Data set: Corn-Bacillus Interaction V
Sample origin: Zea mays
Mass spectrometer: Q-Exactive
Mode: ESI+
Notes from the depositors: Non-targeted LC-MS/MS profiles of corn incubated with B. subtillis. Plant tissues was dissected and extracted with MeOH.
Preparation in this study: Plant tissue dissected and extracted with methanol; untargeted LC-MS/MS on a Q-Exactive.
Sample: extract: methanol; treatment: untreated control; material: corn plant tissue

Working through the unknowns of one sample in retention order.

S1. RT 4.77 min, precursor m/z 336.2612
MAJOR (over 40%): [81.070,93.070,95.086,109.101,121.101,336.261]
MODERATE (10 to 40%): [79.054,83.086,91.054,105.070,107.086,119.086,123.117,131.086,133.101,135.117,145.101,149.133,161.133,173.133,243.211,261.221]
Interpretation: Best ion formula, uncertain: C21H35O3+. What was isolated is the M+1 isotope of that ion. Confidence 0.90.

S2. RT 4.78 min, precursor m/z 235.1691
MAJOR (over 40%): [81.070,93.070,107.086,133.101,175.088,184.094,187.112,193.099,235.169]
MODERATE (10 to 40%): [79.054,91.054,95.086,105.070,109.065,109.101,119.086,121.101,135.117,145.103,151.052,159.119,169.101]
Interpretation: C15H23O2+; most likely C15H22O2 as [M+H]+. No structure assigned. Confidence 0.82.
Peak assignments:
- 79.054: C6H7+
- 81.070: C6H9+
- 91.054: C7H7+
- 93.070: C7H9+
- 95.086: C7H11+
- 105.070: C8H9+
- 107.086: C8H11+
- 109.065: C7H9O+
- 109.101: C8H13+
- 119.086: C9H11+
- 133.101: C10H13+
- 135.117: C10H15+
- 169.101: C13H13+ (loss of C2H10O2)
- 187.112: C13H15O+ (loss of C2H8O)
- 235.169: C15H23O2+ (precursor)

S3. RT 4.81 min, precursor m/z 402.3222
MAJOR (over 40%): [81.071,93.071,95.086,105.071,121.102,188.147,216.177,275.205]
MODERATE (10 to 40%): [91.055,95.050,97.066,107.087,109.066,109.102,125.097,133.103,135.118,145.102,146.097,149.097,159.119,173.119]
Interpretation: Best ion formula, uncertain: C22H44NO5+.

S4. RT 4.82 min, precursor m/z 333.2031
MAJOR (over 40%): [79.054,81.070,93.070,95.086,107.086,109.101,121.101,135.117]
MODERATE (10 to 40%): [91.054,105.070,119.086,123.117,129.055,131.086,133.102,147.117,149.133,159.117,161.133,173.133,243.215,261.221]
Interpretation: Small ions: 161.133 C12H17+, 149.133 C11H17+, 147.117 C11H15+, 135.117 C10H15+, 133.102 C10H13+, 131.086 C10H11+, 129.055 C6H9O3+, 123.117 C9H15+, 119.086 C9H11+, 109.101 C8H13+, 107.086 C8H11+, 105.070 C8H9+, 95.086 C7H11+, 93.070 C7H9+, 91.054 C7H7+, 81.070 C6H9+, 79.054 C6H7+. Often a marker: 91.054 (benzyl or tropylium); isomers are possible. Formula candidates: C15H29N2O6+ 0.14. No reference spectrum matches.

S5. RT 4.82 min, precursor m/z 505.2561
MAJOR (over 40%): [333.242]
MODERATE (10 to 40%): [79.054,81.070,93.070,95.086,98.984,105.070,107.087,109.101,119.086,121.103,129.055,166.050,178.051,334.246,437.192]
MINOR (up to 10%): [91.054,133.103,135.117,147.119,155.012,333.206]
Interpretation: A weak lead: LPG 18:4, C24H41O9P, [M+H]+. Confidence 0.50.
Peak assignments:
- 79.054: C6H7+
- 81.070: C6H9+
- 91.054: C7H7+
- 93.070: C7H9+
- 95.086: C7H11+
- 98.984: H4O4P+
- 105.070: C8H9+
- 109.101: C8H13+
- 119.086: C9H11+
- 129.055: C6H9O3+
- 135.117: C10H15+
- 333.206: C20H29O4+
- 333.242: C21H33O3+
- 437.192: C19H34O9P+ (loss of C5H8)

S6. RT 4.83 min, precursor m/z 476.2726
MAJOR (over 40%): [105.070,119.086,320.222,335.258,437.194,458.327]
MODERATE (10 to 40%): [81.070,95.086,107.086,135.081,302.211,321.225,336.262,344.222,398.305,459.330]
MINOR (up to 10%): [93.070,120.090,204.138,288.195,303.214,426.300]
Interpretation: Small ions: 135.081 C9H11O+, 119.086 C9H11+, 107.086 C8H11+, 105.070 C8H9+, 95.086 C7H11+, 93.070 C7H9+, 81.070 C6H9+. No confident formula. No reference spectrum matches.

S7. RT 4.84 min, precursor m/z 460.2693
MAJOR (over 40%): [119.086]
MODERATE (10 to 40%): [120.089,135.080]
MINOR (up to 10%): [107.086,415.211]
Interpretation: C26H38NO6+; most likely C26H34O6 as [M+NH4]+. No structure assigned. This scan alone may not settle the call. Confidence 0.74.
Peak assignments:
- 107.086: C8H11+
- 119.086: C9H11+
- 135.080: C9H11O+
- 415.211: C24H31O6+ (loss of C2H7N)

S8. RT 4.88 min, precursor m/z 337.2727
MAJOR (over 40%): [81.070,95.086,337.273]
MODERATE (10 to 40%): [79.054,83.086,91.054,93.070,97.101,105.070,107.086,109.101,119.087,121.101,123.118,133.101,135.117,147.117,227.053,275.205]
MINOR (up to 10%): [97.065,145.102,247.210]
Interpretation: A weak lead: MG 18:2, C21H38O4, [M+H-H2O]+. Confidence 0.57.
Peak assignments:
- 79.054: C6H7+
- 81.070: C6H9+
- 83.086: C6H11+
- 91.054: C7H7+
- 93.070: C7H9+
- 95.086: C7H11+
- 97.065: C6H9O+
- 97.101: C7H13+
- 105.070: C8H9+
- 107.086: C8H11+
- 109.101: C8H13+
- 133.101: C10H13+
- 135.117: C10H15+
- 145.102: C11H13+
- 147.117: C11H15+
- 337.273: C21H37O3+ (precursor)

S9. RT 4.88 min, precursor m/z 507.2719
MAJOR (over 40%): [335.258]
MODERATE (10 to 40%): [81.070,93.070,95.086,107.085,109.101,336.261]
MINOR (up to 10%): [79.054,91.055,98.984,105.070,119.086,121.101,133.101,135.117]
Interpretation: Probably LPG 18:3, C24H43O9P, as [M+H]+. Confidence 0.74.
Peak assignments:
- 79.054: C6H7+
- 81.070: C6H9+
- 91.055: C7H7+
- 93.070: C7H9+
- 95.086: C7H11+
- 98.984: H4O4P+
- 105.070: C8H9+
- 107.085: C8H11+
- 109.101: C8H13+
- 119.086: C9H11+
- 133.101: C10H13+
- 135.117: C10H15+
- 335.258: C21H35O3+

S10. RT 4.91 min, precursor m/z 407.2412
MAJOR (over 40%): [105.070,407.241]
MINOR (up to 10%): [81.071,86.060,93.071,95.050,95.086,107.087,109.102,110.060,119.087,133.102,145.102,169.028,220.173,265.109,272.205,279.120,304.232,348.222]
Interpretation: Best ion formula, uncertain: C21H36NaO6+. Confidence 0.63.
Peak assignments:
- 81.071: C6H9+
- 95.050: C6H7O+
- 95.086: C7H11+
- 105.070: C8H9+
- 279.120: C13H20NaO5+
- 407.241: C21H36NaO6+ (precursor)

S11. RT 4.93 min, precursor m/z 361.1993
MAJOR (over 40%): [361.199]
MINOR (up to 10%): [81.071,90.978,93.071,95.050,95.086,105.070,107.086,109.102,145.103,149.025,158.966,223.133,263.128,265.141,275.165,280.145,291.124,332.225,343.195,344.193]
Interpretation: Best ion formula, uncertain: C19H30NaO5+. This scan alone may not settle the call.

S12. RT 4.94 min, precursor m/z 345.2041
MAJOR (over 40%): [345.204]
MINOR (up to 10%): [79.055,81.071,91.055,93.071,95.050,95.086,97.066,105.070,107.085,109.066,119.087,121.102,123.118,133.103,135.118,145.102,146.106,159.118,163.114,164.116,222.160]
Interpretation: C19H30NaO4+; most likely C19H30O4 as [M+Na]+. No structure assigned. Confidence 0.78.
Peak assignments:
- 79.055: C6H7+
- 81.071: C6H9+
- 91.055: C7H7+
- 93.071: C7H9+
- 95.086: C7H11+
- 105.070: C8H9+
- 107.085: C8H11+
- 145.102: C11H13+
- 345.204: C19H30NaO4+ (precursor)

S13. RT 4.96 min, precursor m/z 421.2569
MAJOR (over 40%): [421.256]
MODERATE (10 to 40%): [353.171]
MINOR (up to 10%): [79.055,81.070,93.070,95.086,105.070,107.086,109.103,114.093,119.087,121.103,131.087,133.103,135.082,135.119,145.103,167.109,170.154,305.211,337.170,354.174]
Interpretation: Small ions: 107.086 C8H11+, 105.070 C8H9+, 95.086 C7H11+, 93.070 C7H9+, 81.070 C6H9+. No confident formula. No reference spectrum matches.

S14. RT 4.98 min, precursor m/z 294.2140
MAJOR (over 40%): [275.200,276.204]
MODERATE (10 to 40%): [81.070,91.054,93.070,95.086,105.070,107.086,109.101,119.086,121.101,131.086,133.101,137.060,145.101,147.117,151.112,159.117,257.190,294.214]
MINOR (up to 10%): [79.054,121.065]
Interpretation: Best ion formula, uncertain: C18H29O3+. What was isolated is the M+1 isotope of that ion. Confidence 0.89.

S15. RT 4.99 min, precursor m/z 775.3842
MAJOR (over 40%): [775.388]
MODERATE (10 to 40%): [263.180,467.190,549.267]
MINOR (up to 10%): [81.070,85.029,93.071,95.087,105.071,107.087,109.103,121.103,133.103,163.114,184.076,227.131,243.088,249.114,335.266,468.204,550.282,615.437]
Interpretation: Small ions: 81.070 C6H9+. No confident formula. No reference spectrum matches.
